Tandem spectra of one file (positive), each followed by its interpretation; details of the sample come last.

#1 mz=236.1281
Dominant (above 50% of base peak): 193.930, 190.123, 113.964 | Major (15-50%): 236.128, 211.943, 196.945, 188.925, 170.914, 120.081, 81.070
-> Neutral losses: CH2O2 to 190.123. Likely formula C13H17NO3 ([M+H]+, ion C13H18NO3+). tR 84 s.

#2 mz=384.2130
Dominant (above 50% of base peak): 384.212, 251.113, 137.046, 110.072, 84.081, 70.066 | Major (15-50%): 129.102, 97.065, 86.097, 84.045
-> Fragments with one fitting formula: 86.097 C5H12N+, 84.081 C5H10N+, 70.066 C4H8N+. Ranked ion formulas (unconfirmed): C18H30N3O6+ 0.83. The first would be C18H29N3O6 as [M+H]+. tR 121 s.

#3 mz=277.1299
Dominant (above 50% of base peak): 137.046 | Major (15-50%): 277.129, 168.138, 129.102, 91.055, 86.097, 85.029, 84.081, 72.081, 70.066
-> Fragments with one fitting formula: 86.097 C5H12N+, 84.081 C5H10N+, 70.066 C4H8N+. Ranked ion formulas (unconfirmed): C13H17N4O3+ 0.16. tR 122 s.

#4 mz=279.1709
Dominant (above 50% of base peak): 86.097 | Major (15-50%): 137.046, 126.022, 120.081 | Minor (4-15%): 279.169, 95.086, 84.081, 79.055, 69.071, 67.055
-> Likely formula C15H22N2O3 ([M+H]+, ion C15H23N2O3+). tR 132 s.
Structure candidates for C15H22N2O3 [M+H]+, most likely first: 0.15 H-Leu-Phe-OH, CC(C)CC(N)C(=O)NC(Cc1ccccc1)C(=O)O; 0.04 H-Ile-Phe, CCC(C)C(N)C(=O)NC(Cc1ccccc1)C(=O)O; 0.81 none of these

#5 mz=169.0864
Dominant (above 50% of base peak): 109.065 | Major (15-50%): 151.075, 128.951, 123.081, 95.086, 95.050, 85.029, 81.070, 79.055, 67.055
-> Neutral losses: H2O to 151.075, CH2O2 to 123.081, C2H4O2 to 109.065, C2H2O3 to 95.086. Likely formula C9H12O3 ([M+H]+, ion C9H13O3+). tR 136 s.

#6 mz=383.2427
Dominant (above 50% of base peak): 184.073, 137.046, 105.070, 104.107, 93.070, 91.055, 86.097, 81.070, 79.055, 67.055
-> Fragments with one fitting formula: 104.107 C5H14NO+, 81.070 C6H9+, 67.055 C5H7+. tR 145 s.

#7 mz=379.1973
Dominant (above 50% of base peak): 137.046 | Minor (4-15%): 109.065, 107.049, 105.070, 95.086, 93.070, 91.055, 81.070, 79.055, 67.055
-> Fragments with one fitting formula: 91.055 C7H7+, 81.070 C6H9+, 79.055 C6H7+. Ranked ion formulas (unconfirmed): C18H27N4O5+ 0.12. tR 145 s.

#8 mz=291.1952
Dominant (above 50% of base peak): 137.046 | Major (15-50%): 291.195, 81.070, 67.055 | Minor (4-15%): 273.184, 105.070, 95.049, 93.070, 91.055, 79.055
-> The ion is C18H27O3+. tR 148 s.

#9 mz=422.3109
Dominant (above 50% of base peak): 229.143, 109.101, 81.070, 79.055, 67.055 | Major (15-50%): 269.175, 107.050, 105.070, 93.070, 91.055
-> Fragments with one fitting formula: 109.101 C8H13+, 81.070 C6H9+, 67.055 C5H7+. Ranked ion formulas (unconfirmed): C21H44NO7+ 0.57. tR 149 s.

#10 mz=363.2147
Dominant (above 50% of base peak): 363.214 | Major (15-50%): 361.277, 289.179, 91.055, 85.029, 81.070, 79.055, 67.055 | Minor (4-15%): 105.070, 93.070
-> Fragments with one fitting formula: 85.029 C4H5O2+, 81.070 C6H9+, 79.055 C6H7+. tR 155 s.

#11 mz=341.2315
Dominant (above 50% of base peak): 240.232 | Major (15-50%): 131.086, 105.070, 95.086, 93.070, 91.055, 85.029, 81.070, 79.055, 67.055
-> The ion is C19H33O5+. Another ion of the same compound would help confirm this. tR 157 s.

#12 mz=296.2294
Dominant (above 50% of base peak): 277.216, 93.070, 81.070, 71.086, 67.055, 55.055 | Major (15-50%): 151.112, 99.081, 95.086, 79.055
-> Likely formula C18H30O3 ([M+H]+, ion C18H31O3+). The selected precursor is its M+1 isotope peak. tR 163 s.

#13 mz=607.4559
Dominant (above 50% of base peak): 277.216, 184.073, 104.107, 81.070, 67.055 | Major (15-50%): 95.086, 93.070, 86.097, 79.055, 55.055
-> Fragments with one fitting formula: 104.107 C5H14NO+, 81.070 C6H9+, 67.055 C5H7+. tR 166 s.

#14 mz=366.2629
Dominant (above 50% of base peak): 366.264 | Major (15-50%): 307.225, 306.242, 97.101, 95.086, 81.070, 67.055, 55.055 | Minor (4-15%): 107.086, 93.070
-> Neutral losses: C2H4O2 to 306.242. The ion is C21H36NO4+. tR 180 s.

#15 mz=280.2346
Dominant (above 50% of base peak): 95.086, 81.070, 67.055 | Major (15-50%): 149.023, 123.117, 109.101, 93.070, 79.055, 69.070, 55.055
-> The ion is C18H31O2+. Class: Fatty Acyls. The selected precursor is its M+1 isotope peak. tR 185 s.

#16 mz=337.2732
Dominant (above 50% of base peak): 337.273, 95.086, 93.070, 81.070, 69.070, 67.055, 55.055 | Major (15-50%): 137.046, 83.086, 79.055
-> Fragments with one fitting formula: 95.086 C7H11+, 81.070 C6H9+, 67.055 C5H7+. tR 192 s.

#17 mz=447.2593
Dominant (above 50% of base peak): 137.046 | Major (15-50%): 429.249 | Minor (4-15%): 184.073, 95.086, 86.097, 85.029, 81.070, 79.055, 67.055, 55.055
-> Fragments with one fitting formula: 85.029 C4H5O2+, 81.070 C6H9+, 67.055 C5H7+. Ranked ion formulas (unconfirmed): C23H35N4O5+ 0.33. tR 195 s.

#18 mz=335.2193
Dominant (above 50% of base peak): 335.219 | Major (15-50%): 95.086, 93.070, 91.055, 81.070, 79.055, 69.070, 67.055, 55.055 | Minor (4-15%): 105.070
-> Assigned ions: 95.086 C7H11+, 81.070 C6H9+, 67.055 C5H7+. Likely formula C18H32O4 ([M+Na]+, ion C18H32NaO4+). tR 197 s.

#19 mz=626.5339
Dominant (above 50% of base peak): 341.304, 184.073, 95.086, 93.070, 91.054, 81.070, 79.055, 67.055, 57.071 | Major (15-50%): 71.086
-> Ranked ion formulas (unconfirmed): C37H72NO6+ 0.85. If C37H72NO6+: assigned ions: 95.086 C7H11+, 91.054 C7H7+, 81.070 C6H9+, 79.055 C6H7+, 67.055 C5H7+, 57.071 C4H9+. tR 224 s.

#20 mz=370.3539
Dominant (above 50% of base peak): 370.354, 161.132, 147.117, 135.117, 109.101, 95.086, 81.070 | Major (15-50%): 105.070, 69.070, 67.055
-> The ion is C27H45+. The selected precursor is its M+1 isotope peak. tR 224 s.

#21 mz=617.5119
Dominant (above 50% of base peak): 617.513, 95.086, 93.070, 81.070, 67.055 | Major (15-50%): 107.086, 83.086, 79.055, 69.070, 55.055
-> Best ion formula, uncertain: C39H69O5+. tR 225 s.

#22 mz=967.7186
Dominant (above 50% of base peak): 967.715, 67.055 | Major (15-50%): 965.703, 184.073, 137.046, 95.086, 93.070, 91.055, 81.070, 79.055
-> Fragments with one fitting formula: 95.086 C7H11+, 81.070 C6H9+, 67.055 C5H7+. tR 252 s.

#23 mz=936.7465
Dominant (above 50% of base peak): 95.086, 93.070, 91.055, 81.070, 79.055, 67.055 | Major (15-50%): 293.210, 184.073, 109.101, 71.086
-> Fragments with one fitting formula: 95.086 C7H11+, 81.070 C6H9+, 67.055 C5H7+. tR 253 s.

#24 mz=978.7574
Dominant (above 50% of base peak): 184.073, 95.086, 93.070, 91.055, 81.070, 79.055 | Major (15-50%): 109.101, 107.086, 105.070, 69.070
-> Fragments with one fitting formula: 95.086 C7H11+, 93.070 C7H9+, 81.070 C6H9+. tR 254 s.

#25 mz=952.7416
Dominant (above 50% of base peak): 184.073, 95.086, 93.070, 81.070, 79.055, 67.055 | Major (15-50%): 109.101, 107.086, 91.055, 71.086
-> Fragments with one fitting formula: 95.086 C7H11+, 81.070 C6H9+, 67.055 C5H7+. tR 256 s.

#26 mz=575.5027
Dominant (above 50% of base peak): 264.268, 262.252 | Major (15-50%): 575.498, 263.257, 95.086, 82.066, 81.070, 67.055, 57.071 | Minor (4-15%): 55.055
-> Best ion formula, uncertain: C37H67O4+. This spectrum alone may not be enough to confirm it. Some main peaks are unassigned, so the spectrum may be mixed. tR 261 s.

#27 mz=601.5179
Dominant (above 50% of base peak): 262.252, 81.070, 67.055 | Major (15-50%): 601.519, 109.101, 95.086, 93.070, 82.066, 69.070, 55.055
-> Best ion formula, uncertain: C39H69O4+. Another ion of the same compound would help confirm this. tR 264 s.

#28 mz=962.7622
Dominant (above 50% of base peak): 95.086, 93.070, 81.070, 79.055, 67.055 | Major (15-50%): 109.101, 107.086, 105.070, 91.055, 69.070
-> Fragments with one fitting formula: 95.086 C7H11+, 81.070 C6H9+, 67.055 C5H7+. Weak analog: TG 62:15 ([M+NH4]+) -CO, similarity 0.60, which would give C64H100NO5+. tR 269 s.

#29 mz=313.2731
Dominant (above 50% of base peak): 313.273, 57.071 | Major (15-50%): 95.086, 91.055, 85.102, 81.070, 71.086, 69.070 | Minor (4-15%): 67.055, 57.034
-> Fragment formulas: 95.086 C7H11+, 91.055 C7H7+, 81.070 C6H9+, 71.086 C5H11+, 69.070 C5H9+, 57.071 C4H9+. Probably MG 16:0, C19H38O4, as [M+H-H2O]+. tR 274 s.

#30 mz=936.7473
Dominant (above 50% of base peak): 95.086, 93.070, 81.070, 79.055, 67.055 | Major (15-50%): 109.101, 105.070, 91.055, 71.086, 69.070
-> Best ion formula, uncertain: C55H102NO10+. tR 276 s.

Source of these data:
Species: Mus musculus
MS platform: Q Exactive
Study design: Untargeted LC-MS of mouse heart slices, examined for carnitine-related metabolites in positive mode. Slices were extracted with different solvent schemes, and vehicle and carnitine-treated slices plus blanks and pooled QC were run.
Sample: material: heart slices; extract: methanol-water (1:1); method: C8 column, positive mode, Q Exactive; latitude and longitude as deposited: 35.19 N, 97.44 W
Study: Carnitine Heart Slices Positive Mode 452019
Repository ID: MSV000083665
